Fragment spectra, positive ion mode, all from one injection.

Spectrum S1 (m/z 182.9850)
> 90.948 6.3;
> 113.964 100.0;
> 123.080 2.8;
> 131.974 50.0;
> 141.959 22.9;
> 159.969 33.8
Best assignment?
Likely inorganic or metal-containing ion. Estimated probability 0.80. RT 1.3 min.

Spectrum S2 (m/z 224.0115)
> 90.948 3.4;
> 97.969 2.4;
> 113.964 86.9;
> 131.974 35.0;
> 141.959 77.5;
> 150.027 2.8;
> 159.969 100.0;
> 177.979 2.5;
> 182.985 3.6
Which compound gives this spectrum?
Likely inorganic or metal-containing ion. Estimated probability 0.80. RT 1.2 min.

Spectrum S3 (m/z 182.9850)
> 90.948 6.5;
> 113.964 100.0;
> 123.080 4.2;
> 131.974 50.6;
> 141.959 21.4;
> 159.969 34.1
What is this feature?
Likely inorganic or metal-containing ion. Estimated probability 0.80. RT 1.7 min.

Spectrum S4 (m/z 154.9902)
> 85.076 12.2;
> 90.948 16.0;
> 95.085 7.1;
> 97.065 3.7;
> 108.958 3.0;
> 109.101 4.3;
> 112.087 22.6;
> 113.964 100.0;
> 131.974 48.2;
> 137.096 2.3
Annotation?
Likely iron adduct ion: FeC4H7N2O+. Estimated probability 0.92. RT 1.6 min.

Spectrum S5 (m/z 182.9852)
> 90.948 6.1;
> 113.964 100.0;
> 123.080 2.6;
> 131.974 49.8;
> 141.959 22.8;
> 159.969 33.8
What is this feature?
Likely inorganic or metal-containing ion. Estimated probability 0.80. RT 1.6 min.

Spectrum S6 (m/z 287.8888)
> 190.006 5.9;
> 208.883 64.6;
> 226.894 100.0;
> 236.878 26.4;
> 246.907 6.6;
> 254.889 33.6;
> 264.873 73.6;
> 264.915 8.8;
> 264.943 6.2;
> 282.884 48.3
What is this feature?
Likely inorganic or metal-containing ion. Estimated probability 0.80. RT 1.2 min.

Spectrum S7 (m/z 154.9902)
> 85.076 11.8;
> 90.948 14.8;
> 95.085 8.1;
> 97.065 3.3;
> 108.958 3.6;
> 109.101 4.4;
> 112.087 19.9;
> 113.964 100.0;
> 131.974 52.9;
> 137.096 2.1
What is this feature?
Likely iron adduct ion: FeC4H7N2O+. Estimated probability 0.92. RT 1.7 min.

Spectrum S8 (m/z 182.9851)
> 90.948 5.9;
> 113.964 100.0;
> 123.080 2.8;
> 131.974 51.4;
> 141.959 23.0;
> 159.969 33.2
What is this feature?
Likely inorganic or metal-containing ion. Estimated probability 0.80. RT 1.5 min.

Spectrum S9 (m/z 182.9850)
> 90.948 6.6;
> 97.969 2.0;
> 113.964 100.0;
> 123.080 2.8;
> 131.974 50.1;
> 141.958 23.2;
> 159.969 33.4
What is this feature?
Likely inorganic or metal-containing ion. Estimated probability 0.80. RT 1.2 min.

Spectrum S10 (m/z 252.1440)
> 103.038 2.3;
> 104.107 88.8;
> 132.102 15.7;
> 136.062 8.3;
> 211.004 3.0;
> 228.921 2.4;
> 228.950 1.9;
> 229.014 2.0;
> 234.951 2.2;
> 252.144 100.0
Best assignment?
Likely formula C10H22NO6 ([M]+, ion C10H22NO6+). Estimated probability 0.78. RT 1.5 min.
Ranked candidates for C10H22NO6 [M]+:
C[N+](C)(C)CCOC(=O)C(O)C(O)C(O)CO (in silico), p=20%
other, p=80%
Peaks:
104.107 C5H14NO+
132.102 C6H14NO2+
252.144 precursor

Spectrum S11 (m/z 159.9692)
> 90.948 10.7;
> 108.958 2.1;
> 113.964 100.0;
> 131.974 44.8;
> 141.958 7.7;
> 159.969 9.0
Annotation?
Likely inorganic or metal-containing ion. Estimated probability 0.80. RT 1.2 min.

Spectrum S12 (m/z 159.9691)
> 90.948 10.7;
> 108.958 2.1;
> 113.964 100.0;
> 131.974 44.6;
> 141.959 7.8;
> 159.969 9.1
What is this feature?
Likely inorganic or metal-containing ion. Estimated probability 0.80. RT 1.4 min.

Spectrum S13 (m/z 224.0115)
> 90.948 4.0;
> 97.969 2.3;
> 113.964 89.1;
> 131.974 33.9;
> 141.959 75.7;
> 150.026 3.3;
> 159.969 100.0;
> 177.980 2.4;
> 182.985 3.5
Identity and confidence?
Likely inorganic or metal-containing ion. Estimated probability 0.80. RT 1.3 min.

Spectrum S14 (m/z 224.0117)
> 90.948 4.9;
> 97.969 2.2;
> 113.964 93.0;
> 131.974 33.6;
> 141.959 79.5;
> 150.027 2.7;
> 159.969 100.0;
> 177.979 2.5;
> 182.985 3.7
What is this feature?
Likely inorganic or metal-containing ion. Estimated probability 0.80. RT 1.7 min.

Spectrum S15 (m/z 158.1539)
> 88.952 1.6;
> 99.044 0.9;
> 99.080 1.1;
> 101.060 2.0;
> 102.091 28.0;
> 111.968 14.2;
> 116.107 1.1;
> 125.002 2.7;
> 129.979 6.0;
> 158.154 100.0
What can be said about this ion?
Likely formula C9H19NO ([M+H]+, ion C9H20NO+). Estimated probability 0.76. RT 1.7 min.
Peaks:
102.091 C5H12NO+ (C4H8 lost)
158.154 precursor

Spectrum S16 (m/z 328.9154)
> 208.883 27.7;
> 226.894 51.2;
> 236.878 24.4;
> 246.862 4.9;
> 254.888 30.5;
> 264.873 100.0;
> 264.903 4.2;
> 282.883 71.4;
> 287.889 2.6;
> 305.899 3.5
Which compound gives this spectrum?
Likely inorganic or metal-containing ion. Estimated probability 0.80. RT 1.2 min.

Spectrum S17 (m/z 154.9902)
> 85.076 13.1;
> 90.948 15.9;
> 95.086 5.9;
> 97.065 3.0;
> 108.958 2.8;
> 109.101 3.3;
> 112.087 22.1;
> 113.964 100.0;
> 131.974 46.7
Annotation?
Likely iron adduct ion: FeC4H7N2O+. Estimated probability 0.92. RT 1.5 min.

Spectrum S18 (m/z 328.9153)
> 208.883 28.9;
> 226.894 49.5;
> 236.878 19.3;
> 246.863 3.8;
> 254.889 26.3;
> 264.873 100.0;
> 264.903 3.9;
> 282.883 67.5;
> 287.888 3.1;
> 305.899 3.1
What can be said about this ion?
Likely inorganic or metal-containing ion. Estimated probability 0.80. RT 1.4 min.

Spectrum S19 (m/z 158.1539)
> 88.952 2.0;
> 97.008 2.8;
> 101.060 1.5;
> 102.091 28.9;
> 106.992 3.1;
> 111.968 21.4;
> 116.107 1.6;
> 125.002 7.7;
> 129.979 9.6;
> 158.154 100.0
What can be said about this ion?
Likely formula C9H19NO ([M+H]+, ion C9H20NO+). RT 1.3 min.

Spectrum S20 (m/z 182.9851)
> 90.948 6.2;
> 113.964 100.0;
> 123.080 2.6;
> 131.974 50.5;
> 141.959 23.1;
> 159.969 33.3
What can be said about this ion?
Likely inorganic or metal-containing ion. Estimated probability 0.80. RT 1.4 min.

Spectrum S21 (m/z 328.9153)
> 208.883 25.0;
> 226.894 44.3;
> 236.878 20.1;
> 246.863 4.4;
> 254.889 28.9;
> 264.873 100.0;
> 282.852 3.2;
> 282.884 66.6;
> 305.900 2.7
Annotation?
Likely inorganic or metal-containing ion. Estimated probability 0.80. RT 1.3 min.

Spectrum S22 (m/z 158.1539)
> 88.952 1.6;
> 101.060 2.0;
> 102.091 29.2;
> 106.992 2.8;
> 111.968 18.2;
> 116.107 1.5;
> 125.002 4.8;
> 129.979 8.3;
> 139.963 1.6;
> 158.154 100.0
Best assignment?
Likely formula C9H19NO ([M+H]+, ion C9H20NO+). RT 1.6 min.

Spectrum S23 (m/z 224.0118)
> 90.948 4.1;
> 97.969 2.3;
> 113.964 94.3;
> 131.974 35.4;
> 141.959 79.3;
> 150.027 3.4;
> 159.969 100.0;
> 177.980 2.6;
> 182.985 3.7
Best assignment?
Likely inorganic or metal-containing ion. Estimated probability 0.80. RT 1.6 min.

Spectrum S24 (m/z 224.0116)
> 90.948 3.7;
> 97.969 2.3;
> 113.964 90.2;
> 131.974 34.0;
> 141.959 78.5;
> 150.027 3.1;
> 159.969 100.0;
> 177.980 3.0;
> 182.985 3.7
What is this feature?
Likely inorganic or metal-containing ion. Estimated probability 0.80. RT 1.4 min.

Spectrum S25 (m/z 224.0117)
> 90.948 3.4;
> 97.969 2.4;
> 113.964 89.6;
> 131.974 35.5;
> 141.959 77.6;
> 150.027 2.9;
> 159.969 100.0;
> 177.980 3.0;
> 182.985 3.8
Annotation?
Likely inorganic or metal-containing ion. Estimated probability 0.80. RT 1.5 min.

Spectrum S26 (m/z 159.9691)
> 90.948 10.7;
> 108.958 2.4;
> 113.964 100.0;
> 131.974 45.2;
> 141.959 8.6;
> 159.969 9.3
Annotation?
Likely inorganic or metal-containing ion. Estimated probability 0.80. RT 1.5 min.

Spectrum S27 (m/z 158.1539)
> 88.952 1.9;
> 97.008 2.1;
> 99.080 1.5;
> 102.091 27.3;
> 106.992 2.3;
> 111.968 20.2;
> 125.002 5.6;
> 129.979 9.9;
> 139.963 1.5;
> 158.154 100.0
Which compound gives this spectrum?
Likely formula C9H19NO ([M+H]+, ion C9H20NO+). RT 1.4 min.

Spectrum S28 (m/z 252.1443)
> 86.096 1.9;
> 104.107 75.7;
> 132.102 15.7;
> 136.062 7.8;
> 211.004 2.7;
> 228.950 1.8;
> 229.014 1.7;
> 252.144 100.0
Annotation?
Likely formula C10H22NO6 ([M]+, ion C10H22NO6+). Estimated probability 0.79. RT 1.6 min.
Ranked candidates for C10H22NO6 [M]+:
C[N+](C)(C)CCOC(=O)C(O)C(O)C(O)CO (in silico), p=20%
other, p=80%
Peaks:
104.107 C5H14NO+
132.102 C6H14NO2+
252.144 precursor

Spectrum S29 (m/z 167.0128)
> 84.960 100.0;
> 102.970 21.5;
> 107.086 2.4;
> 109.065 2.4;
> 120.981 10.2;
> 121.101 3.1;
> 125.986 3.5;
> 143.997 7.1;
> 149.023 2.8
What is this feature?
Likely inorganic or metal-containing ion. Estimated probability 0.80. RT 1.3 min.

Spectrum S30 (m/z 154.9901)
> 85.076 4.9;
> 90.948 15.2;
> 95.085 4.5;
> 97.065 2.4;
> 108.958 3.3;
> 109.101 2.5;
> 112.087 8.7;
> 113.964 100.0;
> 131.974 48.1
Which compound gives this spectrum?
Likely iron adduct ion: FeC4H7N2O+. Estimated probability 0.92. RT 1.2 min.

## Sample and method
Mass spectrometer: Q Exactive
Run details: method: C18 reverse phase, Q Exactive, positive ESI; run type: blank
Data set: Lab ETNP 2017 and 2018
